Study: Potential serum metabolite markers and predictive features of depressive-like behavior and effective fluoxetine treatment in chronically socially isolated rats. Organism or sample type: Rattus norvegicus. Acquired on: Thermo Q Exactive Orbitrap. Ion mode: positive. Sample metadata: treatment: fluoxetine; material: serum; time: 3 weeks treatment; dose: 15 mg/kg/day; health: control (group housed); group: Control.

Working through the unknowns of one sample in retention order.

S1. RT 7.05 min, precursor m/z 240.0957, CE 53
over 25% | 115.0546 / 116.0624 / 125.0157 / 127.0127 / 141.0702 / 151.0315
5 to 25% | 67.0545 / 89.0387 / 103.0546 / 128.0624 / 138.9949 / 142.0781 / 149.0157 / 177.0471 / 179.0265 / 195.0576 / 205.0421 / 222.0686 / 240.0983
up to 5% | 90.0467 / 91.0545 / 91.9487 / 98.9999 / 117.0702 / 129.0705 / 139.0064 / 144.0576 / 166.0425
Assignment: [M+H]+ of C13H16ClNO, probably Ketamine, CNC1(c2ccccc2Cl)CCCCC1=O. Likely class: Benzene and substituted derivatives. The selected precursor is its M+2 isotope peak. The spectrum may be mixed.

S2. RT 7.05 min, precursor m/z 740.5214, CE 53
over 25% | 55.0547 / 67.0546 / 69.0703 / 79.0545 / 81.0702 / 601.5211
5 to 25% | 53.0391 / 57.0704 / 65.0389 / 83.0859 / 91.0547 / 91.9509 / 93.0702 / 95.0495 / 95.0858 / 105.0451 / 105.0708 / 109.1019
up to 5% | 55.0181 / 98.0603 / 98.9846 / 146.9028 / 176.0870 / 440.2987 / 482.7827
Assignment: Ion formula probably C41H75NO8P+.
Assigned peaks: 601.5211 = C39H69O4+ | 109.1019 = C8H13+ | 105.0708 = C8H9+ | 98.9846 = H4O4P+ | 98.0603 = C5H8NO+ | 95.0858 = C7H11+ | 95.0495 = C6H7O+ | 93.0702 = C7H9+ | 91.0547 = C7H7+ | 83.0859 = C6H11+ | 81.0702 = C6H9+ | 79.0545 = C6H7+ | 69.0703 = C5H9+ | 67.0546 = C5H7+ | 65.0389 = C5H5+ | 57.0704 = C4H9+ | 55.0547 = C4H7+ | 55.0181 = C3H3O+ | 53.0391 = C4H5+

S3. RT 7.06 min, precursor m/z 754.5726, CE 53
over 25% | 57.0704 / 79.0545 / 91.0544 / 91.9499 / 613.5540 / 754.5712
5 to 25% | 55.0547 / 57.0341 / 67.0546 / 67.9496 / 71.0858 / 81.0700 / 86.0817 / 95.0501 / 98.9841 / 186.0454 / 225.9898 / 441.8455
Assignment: No confident match or formula.

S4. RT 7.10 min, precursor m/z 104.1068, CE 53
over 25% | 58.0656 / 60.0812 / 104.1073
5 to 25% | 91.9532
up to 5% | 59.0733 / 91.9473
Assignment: [M]+ of C5H14NO; a weak lead is Choline, C[N+](C)(C)CCO or something close to it.
Chance of each structure for C5H14NO [M]+: Choline, C[N+](C)(C)CCO, p=0.46 | not listed, p=0.54
Assigned peaks: 104.1073 = precursor | 60.0812 = C3H10N+ | 58.0656 = C3H8N+

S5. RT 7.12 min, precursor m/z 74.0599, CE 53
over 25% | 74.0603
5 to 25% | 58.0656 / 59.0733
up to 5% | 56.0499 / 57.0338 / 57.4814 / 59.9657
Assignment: Ion C3H8NO+, likely [M+H]+ of C3H7NO; structure open. The spectrum may be mixed.

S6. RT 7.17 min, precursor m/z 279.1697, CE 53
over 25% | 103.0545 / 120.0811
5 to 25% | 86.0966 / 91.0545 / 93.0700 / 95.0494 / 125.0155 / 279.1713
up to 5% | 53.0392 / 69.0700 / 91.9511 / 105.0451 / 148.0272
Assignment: [M+H]+ of C15H22N2O3; a weak lead is 2-[[(2S)-2-amino-3-phenylpropanoyl]amino]hexanoic acid, CCCCC(NC(=O)C(N)Cc1ccccc1)C(=O)O or something close to it. Likely class: Carboxylic acids and derivatives.
Assigned peaks: 279.1713 = precursor | 120.0811 = C8H10N+ | 105.0451 = C6H5N2+ | 103.0545 = C8H7+ | 95.0494 = C6H7O+ | 93.0700 = C7H9+ | 91.0545 = C7H7+ | 86.0966 = C5H12N+

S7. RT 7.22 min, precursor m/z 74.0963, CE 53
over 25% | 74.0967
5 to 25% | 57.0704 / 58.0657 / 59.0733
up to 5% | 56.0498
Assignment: Composition C4H12N+; not identified further. Likely class: Organonitrogen compounds.
Chance of each structure: Tetramethylammonium, C[N+](C)(C)C as [M]+, p=0.30 | N,N-Dimethylethylamine, CCN(C)C as [M+H]+, p=0.09 | not listed, p=0.61
Assigned peaks: 74.0967 = precursor | 58.0657 = C3H8N+ | 57.0704 = C4H9+

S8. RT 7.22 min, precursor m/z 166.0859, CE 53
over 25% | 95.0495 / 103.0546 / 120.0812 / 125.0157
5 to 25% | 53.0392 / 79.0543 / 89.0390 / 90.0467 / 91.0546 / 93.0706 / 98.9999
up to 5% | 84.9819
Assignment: [M+H]+ of C9H11NO2; probably Phenylalanine, NC(Cc1ccccc1)C(=O)O or a near isomer.
Chance of each structure for C9H11NO2 [M+H]+: Phenylalanine, NC(Cc1ccccc1)C(=O)O, p=0.46 | not listed, p=0.54
Assigned peaks: 120.0812 = C8H10N+ | 103.0546 = C8H7+ | 95.0495 = C6H7O+ | 93.0706 = C7H9+ | 91.0546 = C7H7+ | 90.0467 = C7H6+• | 89.0390 = C7H5+ | 79.0543 = C6H7+ | 53.0392 = C4H5+

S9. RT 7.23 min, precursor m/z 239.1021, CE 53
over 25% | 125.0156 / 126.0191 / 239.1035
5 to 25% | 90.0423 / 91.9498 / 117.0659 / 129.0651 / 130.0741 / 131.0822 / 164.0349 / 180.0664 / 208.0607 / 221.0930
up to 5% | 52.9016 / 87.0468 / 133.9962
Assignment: Composition C13H17ClNO+; not identified further. The selected precursor is its M+1 isotope peak.

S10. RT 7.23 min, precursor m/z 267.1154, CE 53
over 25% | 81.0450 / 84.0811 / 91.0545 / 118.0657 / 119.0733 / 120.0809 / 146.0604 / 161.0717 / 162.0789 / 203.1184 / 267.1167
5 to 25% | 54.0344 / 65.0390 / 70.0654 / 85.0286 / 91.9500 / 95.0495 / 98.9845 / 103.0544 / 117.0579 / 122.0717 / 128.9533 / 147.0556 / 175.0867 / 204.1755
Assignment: Tentative formulas, best first: C13H19N2O2S+ 0.67. The first would be C13H18N2O2S as [M+H]+. Assuming C13H19N2O2S+: peaks explained: 203.1184 C12H15N2O+, 175.0867 C10H11N2O+, 161.0717 C9H9N2O+, 147.0556 C8H7N2O+, 146.0604 C9H8NO+, 120.0809 C8H10N+, 118.0657 C8H8N+, 103.0544 C8H7+, 95.0495 C6H7O+, 91.0545 C7H7+, 85.0286 C4H5O2+, 84.0811 C5H10N+, 81.0450 C4H5N2+, 70.0654 C4H8N+, 65.0390 C5H5+, 54.0344 C3H4N+.

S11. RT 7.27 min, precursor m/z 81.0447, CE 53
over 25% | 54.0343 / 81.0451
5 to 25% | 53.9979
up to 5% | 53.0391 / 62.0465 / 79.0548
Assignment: Ion C4H5N2+, likely [M+H]+ of C4H4N2; structure open. A better scan would help confirm this.
Chance of each structure: Pyrimidine, c1cncnc1 as [M+H]+, p=0.31 | 1H-imidazol-5-ylmethanol, OCc1cnc[nH]1 as [M+H-H2O]+, p=0.06 | Pyrazine, c1cnccn1 as [M+H]+, p=0.03 | not listed, p=0.60
Assigned peaks: 81.0451 = precursor | 54.0343 = C3H4N+

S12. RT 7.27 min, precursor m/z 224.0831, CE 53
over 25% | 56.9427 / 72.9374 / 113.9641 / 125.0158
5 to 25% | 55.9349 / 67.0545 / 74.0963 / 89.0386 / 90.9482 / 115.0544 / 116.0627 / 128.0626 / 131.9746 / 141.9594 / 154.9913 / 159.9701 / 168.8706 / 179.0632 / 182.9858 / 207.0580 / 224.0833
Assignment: Mass differences fit NH3 to 207.0580, CH3NO to 179.0632.

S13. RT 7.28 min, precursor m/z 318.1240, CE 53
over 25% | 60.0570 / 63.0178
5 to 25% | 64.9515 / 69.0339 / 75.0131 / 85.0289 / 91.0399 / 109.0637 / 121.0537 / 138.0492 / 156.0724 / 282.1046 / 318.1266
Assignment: Mass differences fit 2 H2O to 282.1046, C6H10O5 to 156.0724.

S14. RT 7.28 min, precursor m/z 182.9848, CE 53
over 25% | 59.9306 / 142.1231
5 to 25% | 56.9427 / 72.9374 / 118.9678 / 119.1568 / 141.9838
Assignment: Reads as inorganic or metal-containing ion.

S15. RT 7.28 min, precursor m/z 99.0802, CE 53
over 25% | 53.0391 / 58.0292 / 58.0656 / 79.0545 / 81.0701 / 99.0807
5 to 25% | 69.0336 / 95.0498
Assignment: Ion C6H11O+, likely [M+H]+ of C6H10O; structure open.

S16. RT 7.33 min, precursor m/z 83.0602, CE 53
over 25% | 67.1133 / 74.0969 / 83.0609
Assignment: Composition C4H7N2+; not identified further. A better scan would help confirm this. Some main peaks are unassigned, so the spectrum may be mixed.

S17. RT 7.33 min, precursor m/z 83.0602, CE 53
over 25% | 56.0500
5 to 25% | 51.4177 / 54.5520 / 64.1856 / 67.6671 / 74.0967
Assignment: Ion C4H7N2+, likely [M+H]+ of C4H6N2; structure open.
Chance of each structure for C4H6N2 [M+H]+: Fomepizole, Cc1cn[nH]c1, p=0.21 | 4-methylimidazole, Cc1cnc[nH]1, p=0.07 | not listed, p=0.72
Assigned peaks: 56.0500 = C3H6N+

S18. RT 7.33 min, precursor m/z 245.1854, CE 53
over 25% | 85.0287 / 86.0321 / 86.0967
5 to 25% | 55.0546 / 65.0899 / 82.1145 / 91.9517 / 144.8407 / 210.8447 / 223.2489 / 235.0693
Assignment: Ion formula probably C12H25N2O3+.
Chance of each structure for C12H24N2O3 [M+H]+: H-Leu-Ile-OH, CCC(C)C(NC(=O)C(N)CC(C)C)C(=O)O, p=0.05 | Leucylleucine, CC(C)CC(N)C(=O)NC(CC(C)C)C(=O)O, p=0.04 | H-Ile-Leu-OH, CCC(C)C(N)C(=O)NC(CC(C)C)C(=O)O, p=0.03 | not listed, p=0.88
Assigned peaks: 86.0967 = C5H12N+ | 85.0287 = C4H5O2+ | 55.0546 = C4H7+

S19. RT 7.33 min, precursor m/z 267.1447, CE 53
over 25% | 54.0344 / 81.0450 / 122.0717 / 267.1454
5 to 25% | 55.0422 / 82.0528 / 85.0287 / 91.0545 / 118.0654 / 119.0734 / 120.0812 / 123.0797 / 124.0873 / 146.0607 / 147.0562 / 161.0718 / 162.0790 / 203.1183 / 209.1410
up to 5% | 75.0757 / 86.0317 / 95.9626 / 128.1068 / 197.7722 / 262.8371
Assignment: Tentative formulas, best first: C12H19N4O3+ 0.86. The first would be C12H18N4O3 as [M+H]+. Assuming C12H19N4O3+: main product ions: 209.1410 C10H17N4O+, 161.0718 C9H9N2O+, 147.0562 C8H7N2O+, 146.0607 C9H8NO+, 124.0873 C6H10N3+, 122.0717 C6H8N3+, 120.0812 C8H10N+, 118.0654 C8H8N+, 91.0545 C7H7+, 85.0287 C4H5O2+, 81.0450 C4H5N2+, 54.0344 C3H4N+. The spectrum may be mixed.
